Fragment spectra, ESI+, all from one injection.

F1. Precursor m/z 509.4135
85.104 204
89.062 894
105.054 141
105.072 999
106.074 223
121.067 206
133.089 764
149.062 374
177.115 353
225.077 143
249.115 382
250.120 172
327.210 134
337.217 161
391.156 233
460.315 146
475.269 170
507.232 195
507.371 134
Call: By mass alone: 105.054 C4H9O3+, 89.062 C4H9O2+. tR 460 s.

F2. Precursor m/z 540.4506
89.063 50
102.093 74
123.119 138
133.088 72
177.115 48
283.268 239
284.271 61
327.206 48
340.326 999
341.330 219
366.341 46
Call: Ion formula probably C28H62NO8+. A better scan would help confirm this. tR 465 s.

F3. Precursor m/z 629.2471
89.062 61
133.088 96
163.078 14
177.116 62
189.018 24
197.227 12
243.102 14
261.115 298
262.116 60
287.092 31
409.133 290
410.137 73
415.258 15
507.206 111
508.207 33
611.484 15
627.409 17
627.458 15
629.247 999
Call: Ion formula probably C36H37O10+. Another ion of the same compound would help confirm this. tR 466 s.

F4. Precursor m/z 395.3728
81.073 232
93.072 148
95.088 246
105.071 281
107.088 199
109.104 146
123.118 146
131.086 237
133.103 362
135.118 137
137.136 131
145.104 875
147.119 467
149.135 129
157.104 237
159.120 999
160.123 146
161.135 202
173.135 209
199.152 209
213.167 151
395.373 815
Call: Ion formula probably C29H47+. Class: Steroids and steroid derivatives. A better scan would help confirm this. tR 466 s.

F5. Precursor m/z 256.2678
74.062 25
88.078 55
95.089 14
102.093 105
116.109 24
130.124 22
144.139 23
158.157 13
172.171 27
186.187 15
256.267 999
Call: Ion formula probably C16H34NO+. A better scan would help confirm this. tR 467 s.
Ranked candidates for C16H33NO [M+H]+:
N-(12-methyltridecyl)acetamide, CC(=O)NCCCCCCCCCCCC(C)C (9%)
Palmitamide, CCCCCCCCCCCCCCCC(N)=O (5%)
N-methylpentadecanamide, CCCCCCCCCCCCCCC(=O)NC (5%)
not listed (81%)

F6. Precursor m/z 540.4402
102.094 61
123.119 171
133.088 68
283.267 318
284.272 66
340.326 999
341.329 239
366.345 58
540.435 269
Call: By mass alone: 123.119 C9H15+, 102.094 C5H12NO+. tR 467 s.

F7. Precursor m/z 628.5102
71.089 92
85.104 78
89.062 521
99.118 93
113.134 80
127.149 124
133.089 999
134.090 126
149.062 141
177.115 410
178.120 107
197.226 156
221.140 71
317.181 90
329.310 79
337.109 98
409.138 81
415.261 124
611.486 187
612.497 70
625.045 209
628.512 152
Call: Precursor loses NH3 to 611.486. By mass alone: 127.149 C9H19+, 99.118 C7H15+, 89.062 C4H9O2+. tR 470 s.

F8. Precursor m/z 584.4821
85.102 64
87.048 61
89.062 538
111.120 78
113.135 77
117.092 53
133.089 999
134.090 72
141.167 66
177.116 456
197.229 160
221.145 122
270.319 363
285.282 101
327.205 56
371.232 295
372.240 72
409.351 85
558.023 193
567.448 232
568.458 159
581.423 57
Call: Ion formula probably C30H66NO9+. A better scan would help confirm this. tR 470 s.

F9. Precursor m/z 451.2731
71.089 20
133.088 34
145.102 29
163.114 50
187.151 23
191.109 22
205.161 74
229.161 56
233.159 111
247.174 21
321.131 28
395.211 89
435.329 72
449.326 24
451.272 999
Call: Ion formula probably C23H40NaO7+. Another ion of the same compound would help confirm this. tR 471 s.

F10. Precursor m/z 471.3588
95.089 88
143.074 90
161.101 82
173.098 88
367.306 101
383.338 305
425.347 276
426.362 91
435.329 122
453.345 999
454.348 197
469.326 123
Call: Ion formula probably C29H47N2O3+. A better scan would help confirm this. tR 474 s.

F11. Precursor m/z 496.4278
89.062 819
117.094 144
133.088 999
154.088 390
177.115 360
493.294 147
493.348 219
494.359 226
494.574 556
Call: Ion formula probably C26H58NO7+. A better scan would help confirm this. tR 475 s.

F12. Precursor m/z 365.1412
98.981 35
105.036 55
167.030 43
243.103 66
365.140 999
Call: Ion formula probably C20H22NaO5+. A better scan would help confirm this. tR 476 s.

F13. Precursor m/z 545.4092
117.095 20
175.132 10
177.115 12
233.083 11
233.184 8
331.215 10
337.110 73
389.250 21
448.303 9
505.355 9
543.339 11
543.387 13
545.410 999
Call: Ion formula probably C28H58NaO8+. Another ion of the same compound would help confirm this. tR 478 s.

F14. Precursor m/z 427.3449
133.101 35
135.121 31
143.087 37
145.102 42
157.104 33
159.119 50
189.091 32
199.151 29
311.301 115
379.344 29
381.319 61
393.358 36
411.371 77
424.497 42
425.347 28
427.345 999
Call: Precursor loses H2S to 393.358, CH4S to 379.344. By mass alone: 143.087 C11H11+. tR 478 s.

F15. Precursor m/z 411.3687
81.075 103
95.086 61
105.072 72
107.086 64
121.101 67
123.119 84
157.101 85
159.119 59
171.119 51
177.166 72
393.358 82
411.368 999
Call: Ion formula probably C29H47O+. A better scan would help confirm this. tR 480 s.
Ranked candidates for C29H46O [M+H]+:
CCC(C=CC(C)C1CCC2C3CC(=O)C4CC=CCC4(C)C3CCC12C)C(C)C (6%)
CCC(C=CC(C)C1CCC2C3CC(=O)C45CC4CCC5(C)C3CCC12C)C(C)C (6%)
7-dehydroporiferasterol, CCC(C=CC(C)C1CCC2C3=CC=C4CC(O)CCC4(C)C3CCC21C)C(C)C (6%)
Stigmasta-4,6-dien-3-one, CCC(CCC(C)C1CCC2C3C=CC4=CC(=O)CCC4(C)C3CCC12C)C(C)C (3%)
not listed (79%)

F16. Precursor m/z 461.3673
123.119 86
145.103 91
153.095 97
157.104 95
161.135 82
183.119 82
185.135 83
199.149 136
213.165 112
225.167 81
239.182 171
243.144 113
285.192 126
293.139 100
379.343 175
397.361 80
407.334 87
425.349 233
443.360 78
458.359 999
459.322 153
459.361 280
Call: Composition C29H49O4+; not identified further. A better scan would help confirm this. tR 480 s.

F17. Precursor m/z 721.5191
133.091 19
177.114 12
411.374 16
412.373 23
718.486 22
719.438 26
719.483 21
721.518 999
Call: Ion formula probably C36H74NaO12+. Another ion of the same compound would help confirm this. tR 482 s.

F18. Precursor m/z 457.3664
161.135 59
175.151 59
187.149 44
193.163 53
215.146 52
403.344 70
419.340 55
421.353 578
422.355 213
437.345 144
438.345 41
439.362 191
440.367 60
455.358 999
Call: Tentative formulas, best first: C30H49O3+, score 0.34. tR 485 s.

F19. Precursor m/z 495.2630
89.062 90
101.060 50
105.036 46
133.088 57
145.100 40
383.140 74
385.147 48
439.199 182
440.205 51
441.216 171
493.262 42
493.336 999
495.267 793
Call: Ion formula probably C30H40O4P+. A better scan would help confirm this. tR 485 s.

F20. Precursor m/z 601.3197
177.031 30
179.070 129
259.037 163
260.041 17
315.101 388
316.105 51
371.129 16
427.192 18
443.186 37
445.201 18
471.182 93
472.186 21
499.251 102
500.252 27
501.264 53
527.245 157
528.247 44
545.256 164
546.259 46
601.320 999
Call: Ion C28H51NaO10P+, likely [M+Na]+ of C28H51O10P; structure open. A better scan would help confirm this. tR 495 s.

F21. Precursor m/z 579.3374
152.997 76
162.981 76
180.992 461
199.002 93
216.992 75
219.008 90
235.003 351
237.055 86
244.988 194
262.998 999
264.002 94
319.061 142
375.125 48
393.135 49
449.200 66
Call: Ion formula probably C28H52O10P+. A better scan would help confirm this. tR 496 s.

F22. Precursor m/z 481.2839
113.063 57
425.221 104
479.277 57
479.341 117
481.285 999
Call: Ion formula probably C32H37N2O2+. A better scan would help confirm this. tR 496 s.

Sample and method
Species: Homo sapiens
Acquired on: maXis
Preparation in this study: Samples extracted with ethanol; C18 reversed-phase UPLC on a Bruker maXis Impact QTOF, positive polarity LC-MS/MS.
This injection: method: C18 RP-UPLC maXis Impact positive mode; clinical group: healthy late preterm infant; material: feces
